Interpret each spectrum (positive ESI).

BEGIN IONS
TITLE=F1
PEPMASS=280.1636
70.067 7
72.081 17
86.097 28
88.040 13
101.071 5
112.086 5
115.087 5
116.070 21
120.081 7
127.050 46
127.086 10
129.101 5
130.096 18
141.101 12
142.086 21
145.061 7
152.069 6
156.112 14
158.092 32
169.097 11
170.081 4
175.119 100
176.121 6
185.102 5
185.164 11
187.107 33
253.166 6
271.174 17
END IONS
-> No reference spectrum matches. No formula scored well. Low-mass fragments fit 158.092 C6H12N3O2+, 145.061 C5H9N2O3+, 142.086 C7H12NO2+, 127.050 C5H7N2O2+, 116.070 C5H10NO2+, 115.087 C5H11N2O+, 112.086 C5H10N3+, 88.040 C3H6NO2+, 86.097 C5H12N+, 72.081 C4H10N+. RT = 0.8 min

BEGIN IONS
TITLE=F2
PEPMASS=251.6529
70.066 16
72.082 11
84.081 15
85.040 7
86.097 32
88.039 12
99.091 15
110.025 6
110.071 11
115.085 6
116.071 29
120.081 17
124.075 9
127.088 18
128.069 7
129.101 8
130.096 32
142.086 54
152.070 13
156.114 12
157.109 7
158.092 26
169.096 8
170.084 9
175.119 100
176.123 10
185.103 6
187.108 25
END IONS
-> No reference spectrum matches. No formula scored well. RT = 0.8 min

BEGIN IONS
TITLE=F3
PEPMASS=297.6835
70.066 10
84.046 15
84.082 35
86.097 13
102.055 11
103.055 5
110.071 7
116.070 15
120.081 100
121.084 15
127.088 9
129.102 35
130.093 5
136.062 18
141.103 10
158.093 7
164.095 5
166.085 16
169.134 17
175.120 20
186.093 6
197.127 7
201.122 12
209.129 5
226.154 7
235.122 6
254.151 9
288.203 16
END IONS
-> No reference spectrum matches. No formula scored well. Low-mass fragments fit 86.097 C5H12N+, 70.066 C4H8N+. RT = 1.0 min

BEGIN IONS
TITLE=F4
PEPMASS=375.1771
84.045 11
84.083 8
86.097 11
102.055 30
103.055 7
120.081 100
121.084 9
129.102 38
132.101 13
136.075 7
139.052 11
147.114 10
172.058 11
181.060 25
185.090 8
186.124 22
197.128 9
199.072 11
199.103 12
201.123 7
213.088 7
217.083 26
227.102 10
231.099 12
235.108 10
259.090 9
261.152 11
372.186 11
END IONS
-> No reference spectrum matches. No formula scored well. Low-mass fragments fit 120.081 C8H10N+, 103.055 C8H7+, 102.055 C4H8NO2+, 86.097 C5H12N+. RT = 1.0 min

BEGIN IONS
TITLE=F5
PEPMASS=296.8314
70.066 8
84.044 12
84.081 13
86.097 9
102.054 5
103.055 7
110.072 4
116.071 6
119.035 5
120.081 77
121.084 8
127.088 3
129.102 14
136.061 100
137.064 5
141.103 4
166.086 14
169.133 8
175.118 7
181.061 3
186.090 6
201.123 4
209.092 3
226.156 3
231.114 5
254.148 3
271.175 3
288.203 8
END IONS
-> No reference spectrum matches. No formula scored well. Low-mass fragments fit 86.097 C5H12N+, 84.081 C5H10N+, 84.044 C4H6NO+, 70.066 C4H8N+. RT = 1.0 min

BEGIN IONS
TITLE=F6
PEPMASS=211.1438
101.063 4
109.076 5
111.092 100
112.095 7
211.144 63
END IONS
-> C11H19N2O2+; most likely C11H18N2O2 as [M+H]+. No structure assigned. Confidence 0.75. RT = 1.0 min.
Peak formulas, by exact mass: 109.076 C6H9N2+; 111.092 C6H11N2+; 211.144 C11H19N2O2+ (precursor)

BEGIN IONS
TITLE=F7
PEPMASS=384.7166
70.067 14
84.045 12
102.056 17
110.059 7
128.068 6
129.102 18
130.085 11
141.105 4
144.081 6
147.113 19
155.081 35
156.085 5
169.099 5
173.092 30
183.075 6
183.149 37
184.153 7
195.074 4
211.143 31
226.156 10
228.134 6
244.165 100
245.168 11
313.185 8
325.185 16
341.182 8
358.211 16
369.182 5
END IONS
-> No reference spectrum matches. No formula scored well. Low-mass fragments fit 173.092 C7H13N2O3+, 144.081 C10H10N+, 102.056 C4H8NO2+, 84.045 C4H6NO+. RT = 1.2 min

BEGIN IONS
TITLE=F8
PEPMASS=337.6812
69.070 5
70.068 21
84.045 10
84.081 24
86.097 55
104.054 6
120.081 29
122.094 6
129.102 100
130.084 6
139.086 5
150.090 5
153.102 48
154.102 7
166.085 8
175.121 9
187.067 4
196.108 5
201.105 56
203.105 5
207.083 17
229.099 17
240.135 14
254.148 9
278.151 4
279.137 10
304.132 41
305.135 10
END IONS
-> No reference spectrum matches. No formula scored well. Low-mass fragments fit 120.081 C8H10N+, 86.097 C5H12N+, 84.081 C5H10N+, 84.045 C4H6NO+, 69.070 C5H9+. RT = 1.2 min

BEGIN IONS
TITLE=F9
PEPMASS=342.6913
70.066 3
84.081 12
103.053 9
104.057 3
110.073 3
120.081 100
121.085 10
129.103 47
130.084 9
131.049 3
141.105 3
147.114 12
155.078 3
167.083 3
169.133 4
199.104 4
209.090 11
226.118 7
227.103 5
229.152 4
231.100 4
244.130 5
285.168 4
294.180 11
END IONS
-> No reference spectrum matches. No formula scored well. Low-mass fragments fit 120.081 C8H10N+, 103.053 C8H7+, 84.081 C5H10N+. RT = 1.3 min

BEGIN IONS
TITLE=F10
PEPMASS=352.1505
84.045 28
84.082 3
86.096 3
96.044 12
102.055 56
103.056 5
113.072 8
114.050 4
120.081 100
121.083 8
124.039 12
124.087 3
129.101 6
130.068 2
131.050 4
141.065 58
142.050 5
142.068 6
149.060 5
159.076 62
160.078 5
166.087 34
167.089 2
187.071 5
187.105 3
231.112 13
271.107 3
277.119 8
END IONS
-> Tentatively Gly-Glu-Phe, NCC(=O)NC(CCC(=O)O)C(=O)NC(Cc1ccccc1)C(=O)O or a related isomer (C16H21N3O6, [M+H]+). Confidence 0.66. RT = 1.3 min.
Ranked candidates for C16H21N3O6 [M+H]+: Gly-Glu-Phe, NCC(=O)NC(CCC(=O)O)C(=O)NC(Cc1ccccc1)C(=O)O (0.66); Glu-Gly-Phe, NC(CCC(=O)O)C(=O)NCC(=O)NC(Cc1ccccc1)C(=O)O (0.04); not listed (0.30)
Peak formulas, by exact mass: 84.045 C4H6NO+; 96.044 C5H6NO+; 102.055 C4H8NO2+; 120.081 C8H10N+; 124.039 C6H6NO2+; 131.050 C9H7O+; 141.065 C6H9N2O2+; 142.050 C6H8NO3+; 149.060 C9H9O2+; 159.076 C6H11N2O3+; 166.087 C9H12NO2+; 187.071 C7H11N2O4+; 231.112 C13H15N2O2+; 277.119 C14H17N2O4+ (loss of C2H5NO2)

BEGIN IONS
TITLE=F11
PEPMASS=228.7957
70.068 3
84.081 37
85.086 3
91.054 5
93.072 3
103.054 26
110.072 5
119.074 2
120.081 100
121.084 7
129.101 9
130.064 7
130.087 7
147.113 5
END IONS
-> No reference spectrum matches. No formula scored well. RT = 1.3 min

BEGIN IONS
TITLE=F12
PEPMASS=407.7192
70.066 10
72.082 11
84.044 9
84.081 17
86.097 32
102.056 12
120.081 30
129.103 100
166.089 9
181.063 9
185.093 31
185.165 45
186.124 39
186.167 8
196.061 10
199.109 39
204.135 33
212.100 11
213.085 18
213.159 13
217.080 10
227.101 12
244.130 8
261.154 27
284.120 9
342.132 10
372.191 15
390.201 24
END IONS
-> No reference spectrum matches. No formula scored well. Low-mass fragments fit 120.081 C8H10N+, 86.097 C5H12N+, 84.081 C5H10N+, 84.044 C4H6NO+, 72.082 C4H10N+, 70.066 C4H8N+. RT = 1.6 min

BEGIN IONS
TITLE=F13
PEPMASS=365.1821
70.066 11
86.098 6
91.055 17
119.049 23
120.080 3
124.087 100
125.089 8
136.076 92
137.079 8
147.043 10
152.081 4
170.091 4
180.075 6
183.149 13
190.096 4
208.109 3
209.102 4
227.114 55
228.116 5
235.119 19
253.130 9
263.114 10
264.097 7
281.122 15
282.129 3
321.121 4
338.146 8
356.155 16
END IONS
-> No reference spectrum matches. Candidate ion formulas, none certain: C17H25N4O5+ (71% of fragment height). Low-mass fragments fit 136.076 C8H10NO+, 124.087 C6H10N3+, 91.055 C7H7+. RT = 2.1 min

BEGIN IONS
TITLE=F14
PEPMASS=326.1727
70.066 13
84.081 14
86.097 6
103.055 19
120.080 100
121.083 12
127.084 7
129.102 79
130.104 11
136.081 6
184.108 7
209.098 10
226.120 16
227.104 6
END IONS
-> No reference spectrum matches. No formula scored well. Low-mass fragments fit 120.080 C8H10N+, 86.097 C5H12N+, 84.081 C5H10N+, 70.066 C4H8N+. RT = 2.6 min

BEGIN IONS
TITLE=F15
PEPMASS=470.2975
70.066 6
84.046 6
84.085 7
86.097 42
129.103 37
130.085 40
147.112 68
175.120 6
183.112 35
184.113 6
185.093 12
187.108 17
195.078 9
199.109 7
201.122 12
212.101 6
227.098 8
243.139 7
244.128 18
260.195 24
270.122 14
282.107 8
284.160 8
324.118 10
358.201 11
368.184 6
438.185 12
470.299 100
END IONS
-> Best ion formula, uncertain: C22H40N5O6+. Confidence 0.65. RT = 2.7 min.
Peak formulas, by exact mass: 86.097 C5H12N+; 130.085 C6H12NO2+; 147.112 C6H15N2O2+; 183.112 C9H15N2O2+; 187.108 C8H15N2O3+; 195.078 C12H9N3+•; 227.098 C5H15N4O6+; 244.128 C10H18N3O4+; 260.195 C12H26N3O3+; 270.122 C12H18N2O5+•; 282.107 C12H16N3O5+; 284.160 C13H22N3O4+; 470.299 C22H40N5O6+ (precursor)

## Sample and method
Source given for the study: food metagenome
MS platform: maXis
Sample: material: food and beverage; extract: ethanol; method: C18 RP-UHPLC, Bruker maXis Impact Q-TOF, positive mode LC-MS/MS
Data set: Global Foodomics dataset 3500
